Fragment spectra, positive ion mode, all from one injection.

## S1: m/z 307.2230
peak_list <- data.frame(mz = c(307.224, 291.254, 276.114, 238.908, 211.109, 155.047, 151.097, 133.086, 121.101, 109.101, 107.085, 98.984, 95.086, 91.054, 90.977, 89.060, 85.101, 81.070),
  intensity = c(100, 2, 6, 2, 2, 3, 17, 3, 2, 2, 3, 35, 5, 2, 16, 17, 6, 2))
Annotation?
Tentative composition C17H32NaO3+. This ion alone may not settle the call. Retention 10.2 min.

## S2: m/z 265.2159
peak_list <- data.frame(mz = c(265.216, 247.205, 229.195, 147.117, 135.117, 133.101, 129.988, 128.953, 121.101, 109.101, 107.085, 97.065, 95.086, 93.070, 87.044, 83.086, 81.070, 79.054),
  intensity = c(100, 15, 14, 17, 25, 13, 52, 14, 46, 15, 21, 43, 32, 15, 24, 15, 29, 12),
  ion = c("C17H29O2+ precursor", "C17H27O+ (H2O lost)", "C17H25+ (2 H2O lost)", "C11H15+ (C6H14O2 lost)", "C10H15+ (C7H14O2 lost)", "C10H13+ (C7H16O2 lost)", NA, NA, "C9H13+ (C8H16O2 lost)", "C8H13+ (C9H16O2 lost)", "C8H11+ (C9H18O2 lost)", "C6H9O+ (C11H20O lost)", "C7H11+ (C10H18O2 lost)", "C7H9+ (C10H20O2 lost)", "C4H7O2+ (C13H22 lost)", "C6H11+ (C11H18O2 lost)", "C6H9+ (C11H20O2 lost)", "C6H7+ (C11H22O2 lost)"))
What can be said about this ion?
The ion is C17H29O2+. Estimated probability 0.99. Retention 10.3 min.

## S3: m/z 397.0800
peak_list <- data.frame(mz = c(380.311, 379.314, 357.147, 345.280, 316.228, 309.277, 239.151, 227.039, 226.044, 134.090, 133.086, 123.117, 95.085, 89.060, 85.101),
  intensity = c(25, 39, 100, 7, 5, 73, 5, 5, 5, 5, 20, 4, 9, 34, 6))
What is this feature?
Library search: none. Formula: undetermined. Low-mass fragments fit 95.085 C7H11+, 89.060 C4H9O2+, 85.101 C6H13+. Commonly read as 89.060 (polyethylene glycol unit), though other structures fit. Retention 10.3 min.

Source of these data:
Instrument: Q Exactive
Run type: blank
Method: positive mode
Data set: Marine DOM Hawaii K-Bay Survey
Keywords: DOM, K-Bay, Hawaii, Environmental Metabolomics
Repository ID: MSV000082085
